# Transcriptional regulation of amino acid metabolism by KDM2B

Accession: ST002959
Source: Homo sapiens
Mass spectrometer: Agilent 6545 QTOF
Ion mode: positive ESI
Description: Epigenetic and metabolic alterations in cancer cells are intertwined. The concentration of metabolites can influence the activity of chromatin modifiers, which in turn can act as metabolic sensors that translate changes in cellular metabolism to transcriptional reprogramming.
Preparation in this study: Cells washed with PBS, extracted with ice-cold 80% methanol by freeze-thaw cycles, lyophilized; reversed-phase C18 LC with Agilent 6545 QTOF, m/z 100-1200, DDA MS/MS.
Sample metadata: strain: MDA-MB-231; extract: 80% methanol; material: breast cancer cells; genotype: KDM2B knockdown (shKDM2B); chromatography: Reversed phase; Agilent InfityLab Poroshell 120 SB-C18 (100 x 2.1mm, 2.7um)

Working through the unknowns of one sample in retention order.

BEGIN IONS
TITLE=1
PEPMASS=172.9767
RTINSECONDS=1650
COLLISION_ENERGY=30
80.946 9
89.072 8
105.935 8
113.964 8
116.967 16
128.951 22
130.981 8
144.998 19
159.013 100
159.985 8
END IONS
Likely inorganic or metal-containing ion. Confidence 0.80.

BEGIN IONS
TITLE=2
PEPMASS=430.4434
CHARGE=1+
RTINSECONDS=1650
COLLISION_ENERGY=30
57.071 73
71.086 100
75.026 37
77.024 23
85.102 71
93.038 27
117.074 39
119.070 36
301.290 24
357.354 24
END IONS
Low-mass fragments fit 119.070 C5H11O3+, 85.102 C6H13+, 77.024 C2H5O3+, 71.086 C5H11+.

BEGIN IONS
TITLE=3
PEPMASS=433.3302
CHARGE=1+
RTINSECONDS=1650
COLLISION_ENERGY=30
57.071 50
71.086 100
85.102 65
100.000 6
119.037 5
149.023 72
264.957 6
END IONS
Likely formula C27H44O4 ([M+H]+, ion C27H45O4+). Class: Benzene and substituted derivatives. Confidence 0.92.
Possible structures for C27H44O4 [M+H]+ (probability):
  14% CC(C)CCCCCCCOC(=O)c1ccccc1C(=O)OCCCCCCC(C)C
  9% 2-O-decyl 1-O-nonyl benzene-1,2-dicarboxylate, CCCCCCCCCCOC(=O)c1ccccc1C(=O)OCCCCCCCCC
  77% none of these
Annotated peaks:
  57.071 C4H9+
  71.086 C5H11+
  85.102 C6H13+
  149.023 C8H5O3+

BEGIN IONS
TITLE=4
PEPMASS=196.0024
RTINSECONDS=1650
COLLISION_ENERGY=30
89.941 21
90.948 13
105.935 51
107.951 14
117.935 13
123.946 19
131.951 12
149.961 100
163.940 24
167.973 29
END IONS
Likely inorganic or metal-containing ion. Confidence 0.80.

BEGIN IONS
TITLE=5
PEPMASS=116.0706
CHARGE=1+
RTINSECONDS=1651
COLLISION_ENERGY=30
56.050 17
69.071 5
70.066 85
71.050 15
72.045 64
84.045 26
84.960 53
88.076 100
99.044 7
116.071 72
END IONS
Likely formula C5H9NO2 ([M+H]+, ion C5H10NO2+). Confidence 0.77.
Annotated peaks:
  56.050 C3H6N+ loss of C2H4O2
  70.066 C4H8N+ loss of CH2O2
  71.050 C4H7O+ loss of CH3NO
  72.045 C3H6NO+ loss of C2H4O
  84.045 C4H6NO+ loss of CH4O
  88.076 C4H10NO+ loss of CO
  99.044 C5H7O2+ loss of NH3
  116.071 C5H10NO2+ precursor

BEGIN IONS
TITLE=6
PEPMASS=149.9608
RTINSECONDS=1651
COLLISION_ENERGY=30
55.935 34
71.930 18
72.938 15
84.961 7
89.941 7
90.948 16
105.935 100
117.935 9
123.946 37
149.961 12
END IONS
Likely inorganic or metal-containing ion. Confidence 0.80.

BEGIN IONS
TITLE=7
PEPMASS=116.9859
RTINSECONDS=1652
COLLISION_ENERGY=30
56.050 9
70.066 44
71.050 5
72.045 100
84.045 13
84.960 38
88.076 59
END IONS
Losses from the precursor: CH4O to 84.960.

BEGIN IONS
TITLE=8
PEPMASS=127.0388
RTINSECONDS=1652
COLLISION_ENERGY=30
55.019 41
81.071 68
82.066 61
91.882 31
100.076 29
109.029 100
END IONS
Best ion formula, uncertain: C6H7O3+.

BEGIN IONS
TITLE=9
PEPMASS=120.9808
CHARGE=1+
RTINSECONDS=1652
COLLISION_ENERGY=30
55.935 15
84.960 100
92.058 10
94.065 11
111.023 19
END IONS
Likely inorganic or metal-containing ion. A better scan would help confirm this. Confidence 0.78.

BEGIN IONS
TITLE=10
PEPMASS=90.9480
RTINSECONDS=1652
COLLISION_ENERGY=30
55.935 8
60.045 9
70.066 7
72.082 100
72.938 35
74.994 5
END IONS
Losses from the precursor: H2O to 72.938.

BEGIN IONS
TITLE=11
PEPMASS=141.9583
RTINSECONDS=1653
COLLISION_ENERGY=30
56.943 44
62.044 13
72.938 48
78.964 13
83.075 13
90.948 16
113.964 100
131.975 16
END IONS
Likely inorganic or metal-containing ion. Confidence 0.80.

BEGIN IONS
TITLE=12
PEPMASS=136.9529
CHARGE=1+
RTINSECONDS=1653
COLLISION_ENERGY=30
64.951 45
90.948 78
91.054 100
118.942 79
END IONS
Reads as iron adduct ion (FeCH5O4+). A better scan would help confirm this. Confidence 0.93.

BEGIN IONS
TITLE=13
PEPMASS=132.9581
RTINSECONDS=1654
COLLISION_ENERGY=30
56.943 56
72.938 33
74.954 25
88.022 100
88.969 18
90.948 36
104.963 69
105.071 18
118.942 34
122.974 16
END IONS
Likely inorganic or metal-containing ion. Confidence 0.80. The spectrum may be mixed.

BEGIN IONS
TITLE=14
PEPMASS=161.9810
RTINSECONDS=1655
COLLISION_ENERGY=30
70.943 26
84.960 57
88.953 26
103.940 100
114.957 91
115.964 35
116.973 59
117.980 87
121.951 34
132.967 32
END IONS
Likely inorganic or metal-containing ion. Confidence 0.80.

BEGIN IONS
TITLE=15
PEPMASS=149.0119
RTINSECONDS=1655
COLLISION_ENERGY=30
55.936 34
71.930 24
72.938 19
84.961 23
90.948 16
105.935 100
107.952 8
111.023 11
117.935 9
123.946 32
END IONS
Likely inorganic or metal-containing ion. Confidence 0.80.

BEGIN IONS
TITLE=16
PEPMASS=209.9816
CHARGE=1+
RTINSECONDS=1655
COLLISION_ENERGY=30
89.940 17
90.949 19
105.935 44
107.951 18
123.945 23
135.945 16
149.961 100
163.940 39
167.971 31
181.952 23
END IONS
Likely inorganic or metal-containing ion. Confidence 0.80.

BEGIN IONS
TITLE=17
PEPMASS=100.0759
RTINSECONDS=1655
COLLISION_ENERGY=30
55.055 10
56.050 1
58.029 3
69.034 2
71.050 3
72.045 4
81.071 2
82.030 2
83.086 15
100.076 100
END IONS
Best ion formula, uncertain: C5H10NO+. Confidence 0.85.
Annotated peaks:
  55.055 C4H7+ loss of CH3NO
  56.050 C3H6N+ loss of C2H4O
  58.029 C2H4NO+ loss of C3H6
  69.034 C4H5O+ loss of CH5N
  71.050 C4H7O+ loss of CH3N
  72.045 C3H6NO+ loss of C2H4
  100.076 C5H10NO+ precursor

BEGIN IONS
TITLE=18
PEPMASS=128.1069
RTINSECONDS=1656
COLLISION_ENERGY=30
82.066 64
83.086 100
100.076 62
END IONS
Likely formula C7H13NO ([M+H]+, ion C7H14NO+). Confidence 0.78.
Possible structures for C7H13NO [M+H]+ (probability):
  28% Cyclohexanecarboxamide, NC(=O)C1CCCCC1
  8% N-Cyclohexylformamide, O=CNC1CCCCC1
  64% none of these
Annotated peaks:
  82.066 C5H8N+ loss of C2H6O
  83.086 C6H11+ loss of CH3NO
  100.076 C5H10NO+ loss of C2H4

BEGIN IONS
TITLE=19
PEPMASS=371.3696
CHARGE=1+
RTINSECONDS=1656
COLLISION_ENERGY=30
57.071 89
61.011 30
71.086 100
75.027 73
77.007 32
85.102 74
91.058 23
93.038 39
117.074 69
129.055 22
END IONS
Low-mass fragments fit 85.102 C6H13+, 71.086 C5H11+.

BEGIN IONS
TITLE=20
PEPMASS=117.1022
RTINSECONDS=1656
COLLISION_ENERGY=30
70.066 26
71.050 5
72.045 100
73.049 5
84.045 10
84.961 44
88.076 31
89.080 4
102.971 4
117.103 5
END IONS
Likely formula C5H12N2O ([M+H]+, ion C5H13N2O+). Confidence 0.89. The spectrum may be mixed.
Possible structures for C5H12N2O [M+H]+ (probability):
  56% Tetramethylurea, CN(C)C(=O)N(C)C
  44% none of these
Annotated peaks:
  70.066 C4H8N+ loss of CH5NO
  71.050 C4H7O+ loss of CH6N2
  72.045 C3H6NO+ loss of C2H7N
  88.076 C4H10NO+ loss of CH3N
  117.103 C5H13N2O+ precursor

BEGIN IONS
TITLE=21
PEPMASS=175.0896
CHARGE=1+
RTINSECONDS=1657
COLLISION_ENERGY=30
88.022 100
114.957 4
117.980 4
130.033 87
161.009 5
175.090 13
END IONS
Likely formula C7H14N2OS ([M+H]+, ion C7H15N2OS+). Confidence 0.89.
Possible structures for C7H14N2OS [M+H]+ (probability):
  36% N,N-dimethylmorpholine-4-carbothioamide, CN(C)C(=S)N1CCOCC1
  64% none of these
Annotated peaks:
  88.022 C3H6NS+ loss of C4H9NO
  130.033 C5H8NOS+ loss of C2H7N
  175.090 C7H15N2OS+ precursor

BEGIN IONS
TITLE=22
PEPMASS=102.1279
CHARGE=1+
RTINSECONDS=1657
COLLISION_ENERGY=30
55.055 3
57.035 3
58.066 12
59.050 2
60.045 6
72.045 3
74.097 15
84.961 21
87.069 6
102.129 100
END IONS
Best ion formula, uncertain: C6H16N+.

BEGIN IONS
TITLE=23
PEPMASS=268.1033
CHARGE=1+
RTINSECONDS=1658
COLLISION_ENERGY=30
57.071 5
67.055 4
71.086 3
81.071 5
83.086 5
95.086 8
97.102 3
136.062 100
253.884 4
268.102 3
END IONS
Tentatively Adenosine, Nc1ncnc2c1ncn2C1OC(CO)C(O)C1O (C10H13N5O4, [M+H]+). Class: Purine nucleosides. Confidence 0.54.
Possible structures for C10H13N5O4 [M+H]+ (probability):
  54% Adenosine, Nc1ncnc2c1ncn2C1OC(CO)C(O)C1O
  46% none of these
Annotated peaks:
  57.071 C4H9+
  81.071 C6H9+
  83.086 C6H11+
  95.086 C7H11+
  136.062 C5H6N5+
  268.102 C10H14N5O4+ precursor

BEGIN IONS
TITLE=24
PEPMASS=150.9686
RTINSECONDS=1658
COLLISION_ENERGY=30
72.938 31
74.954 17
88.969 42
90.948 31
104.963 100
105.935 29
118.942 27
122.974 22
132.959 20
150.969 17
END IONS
Likely inorganic or metal-containing ion. Confidence 0.80.

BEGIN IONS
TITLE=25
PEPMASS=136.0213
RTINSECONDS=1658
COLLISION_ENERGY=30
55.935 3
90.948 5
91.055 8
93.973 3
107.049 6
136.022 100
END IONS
Best ion formula, uncertain: C7H6NS+.

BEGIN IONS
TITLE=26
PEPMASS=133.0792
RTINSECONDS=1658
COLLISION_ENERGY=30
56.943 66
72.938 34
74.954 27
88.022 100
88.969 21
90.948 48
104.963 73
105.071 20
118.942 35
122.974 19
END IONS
Best ion formula, uncertain: C5H13N2S+. Much of the strong signal is not assigned to this ion. The spectrum may be mixed.

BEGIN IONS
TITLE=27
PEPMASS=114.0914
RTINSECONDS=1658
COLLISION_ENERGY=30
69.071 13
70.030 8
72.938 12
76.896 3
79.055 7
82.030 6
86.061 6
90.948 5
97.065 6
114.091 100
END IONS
[M+H]+ of C6H11NO, probably Caprolactam, OC1=NCCCCC1. Confidence 0.76.
Possible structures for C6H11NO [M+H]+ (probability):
  76% Caprolactam, OC1=NCCCCC1
  24% none of these
Annotated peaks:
  69.071 C5H9+ loss of CH3NO
  70.030 C3H4NO+ loss of C3H8
  79.055 C6H7+ loss of H2O + NH3
  86.061 C4H8NO+ loss of C2H4
  97.065 C6H9O+ loss of NH3
  114.091 C6H12NO+ precursor

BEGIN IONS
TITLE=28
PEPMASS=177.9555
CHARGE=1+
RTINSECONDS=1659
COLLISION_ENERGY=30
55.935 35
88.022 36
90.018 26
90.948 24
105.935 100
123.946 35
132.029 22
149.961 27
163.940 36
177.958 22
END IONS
Likely inorganic or metal-containing ion. Confidence 0.80.

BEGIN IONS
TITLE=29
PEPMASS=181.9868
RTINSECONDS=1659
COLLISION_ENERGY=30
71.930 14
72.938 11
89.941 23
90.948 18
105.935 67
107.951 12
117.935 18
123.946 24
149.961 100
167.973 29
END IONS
Likely inorganic or metal-containing ion. Confidence 0.80.

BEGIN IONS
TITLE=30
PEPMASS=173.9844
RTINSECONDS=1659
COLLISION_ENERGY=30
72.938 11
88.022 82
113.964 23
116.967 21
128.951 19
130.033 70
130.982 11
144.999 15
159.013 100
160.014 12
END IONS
Likely inorganic or metal-containing ion. A better scan would help confirm this. Confidence 0.78.
